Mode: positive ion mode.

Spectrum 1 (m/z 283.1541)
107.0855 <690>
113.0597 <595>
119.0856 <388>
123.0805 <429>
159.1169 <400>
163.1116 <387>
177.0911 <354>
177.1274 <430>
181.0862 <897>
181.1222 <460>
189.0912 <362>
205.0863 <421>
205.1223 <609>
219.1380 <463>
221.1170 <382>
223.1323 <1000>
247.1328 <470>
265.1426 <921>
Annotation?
Peaks explained: 223.1323 C13H19O3+, 181.0862 C10H13O3+. C15H23O5+; most likely C15H22O5 as [M+H]+. No structure assigned. Retention 409 s.

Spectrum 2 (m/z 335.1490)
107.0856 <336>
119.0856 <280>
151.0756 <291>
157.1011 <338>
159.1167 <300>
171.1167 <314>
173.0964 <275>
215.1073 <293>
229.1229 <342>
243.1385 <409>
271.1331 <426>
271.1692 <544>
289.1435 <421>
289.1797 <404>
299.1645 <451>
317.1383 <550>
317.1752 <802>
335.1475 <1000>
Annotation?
Main product ions: 317.1383 C18H21O5+, 289.1435 C17H21O4+, 271.1331 C17H19O3+, 243.1385 C16H19O2+, 229.1229 C15H17O2+, 157.1011 C12H13+. C18H23O6+; most likely C18H22O6 as [M+H]+. No structure assigned. Retention 418 s.

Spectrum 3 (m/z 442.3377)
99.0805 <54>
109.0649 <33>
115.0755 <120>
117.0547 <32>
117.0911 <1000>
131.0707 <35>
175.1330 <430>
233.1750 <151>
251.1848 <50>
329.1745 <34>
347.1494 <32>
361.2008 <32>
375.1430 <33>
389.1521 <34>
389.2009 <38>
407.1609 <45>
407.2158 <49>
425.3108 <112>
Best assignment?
Assigned ions: 233.1750 C12H25O4+, 175.1330 C9H19O3+, 117.0911 C6H13O2+, 115.0755 C6H11O2+. Tentatively PPG (7), CC(O)COC(C)COC(C)COC(C)COC(C)COC(C)COC(C)CO (C21H44O8, [M+NH4]+). Class: Organooxygen compounds. Retention 423 s.
Ranked candidates for C21H44O8 [M+NH4]+: PPG (7), CC(O)COC(C)COC(C)COC(C)COC(C)COC(C)COC(C)CO (64%) | CC(O)COCC(C)OCC(C)OCC(C)OCC(C)OCC(C)OCC(C)O (4%) | something else (32%)

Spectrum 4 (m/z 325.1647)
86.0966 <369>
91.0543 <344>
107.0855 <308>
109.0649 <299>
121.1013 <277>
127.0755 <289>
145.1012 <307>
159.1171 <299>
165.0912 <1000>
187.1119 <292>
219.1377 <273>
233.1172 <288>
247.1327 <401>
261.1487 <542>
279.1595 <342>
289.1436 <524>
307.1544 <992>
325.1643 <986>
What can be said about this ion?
Losses from the precursor: H2O to 307.1544, 2 H2O to 289.1436, CH2O2 to 279.1595, CH2O2 + H2O to 261.1487. Small ions: 165.0912 C10H13O2+, 91.0543 C7H7+, 86.0966 C5H12N+. Retention 415 s.

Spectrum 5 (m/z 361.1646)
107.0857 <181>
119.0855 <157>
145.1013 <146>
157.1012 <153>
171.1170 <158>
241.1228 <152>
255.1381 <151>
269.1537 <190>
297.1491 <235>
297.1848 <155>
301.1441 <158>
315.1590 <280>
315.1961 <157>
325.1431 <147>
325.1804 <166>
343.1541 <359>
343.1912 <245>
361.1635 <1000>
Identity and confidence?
Fragment formulas: 343.1541 C20H23O5+, 315.1590 C19H23O4+, 297.1491 C19H21O3+, 269.1537 C18H21O2+, 171.1170 C13H15+, 107.0857 C8H11+. C20H25O6+; most likely C20H24O6 as [M+H]+. No structure assigned. Retention 435 s.

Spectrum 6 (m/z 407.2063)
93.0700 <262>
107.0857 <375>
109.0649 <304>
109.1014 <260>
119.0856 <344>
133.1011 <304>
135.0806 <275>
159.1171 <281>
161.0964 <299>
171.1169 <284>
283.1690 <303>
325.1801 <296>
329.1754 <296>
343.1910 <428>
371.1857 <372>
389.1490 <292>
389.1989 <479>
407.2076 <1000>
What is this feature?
Peaks explained: 343.1910 C21H27O4+, 107.0857 C8H11+. C22H31O7+; most likely C22H30O7 as [M+H]+. No structure assigned. Retention 438 s.

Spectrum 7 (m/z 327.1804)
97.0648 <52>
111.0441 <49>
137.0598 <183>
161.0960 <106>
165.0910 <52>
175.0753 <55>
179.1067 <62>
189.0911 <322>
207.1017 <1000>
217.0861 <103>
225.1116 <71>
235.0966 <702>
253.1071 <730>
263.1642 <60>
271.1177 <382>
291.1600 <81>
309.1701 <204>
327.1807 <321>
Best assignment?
Main product ions: 271.1177 C13H19O6+, 253.1071 C13H17O5+, 207.1017 C12H15O3+. C17H27O6+; most likely C17H26O6 as [M+H]+. No structure assigned. Retention 428 s.

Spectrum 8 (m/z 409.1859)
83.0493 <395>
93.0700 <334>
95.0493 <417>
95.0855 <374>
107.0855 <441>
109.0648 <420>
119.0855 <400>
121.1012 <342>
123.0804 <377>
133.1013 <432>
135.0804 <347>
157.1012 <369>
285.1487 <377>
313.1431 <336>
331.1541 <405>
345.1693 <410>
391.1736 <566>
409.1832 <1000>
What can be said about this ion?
Assigned ions: 345.1693 C20H25O5+, 331.1541 C19H23O5+, 133.1013 C10H13+, 109.0648 C7H9O+, 107.0855 C8H11+, 95.0493 C6H7O+. C21H29O8+; most likely C21H28O8 as [M+H]+. No structure assigned. Retention 433 s.

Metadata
Source given for the study: environmental samples
Acquired on: Q Exactive
This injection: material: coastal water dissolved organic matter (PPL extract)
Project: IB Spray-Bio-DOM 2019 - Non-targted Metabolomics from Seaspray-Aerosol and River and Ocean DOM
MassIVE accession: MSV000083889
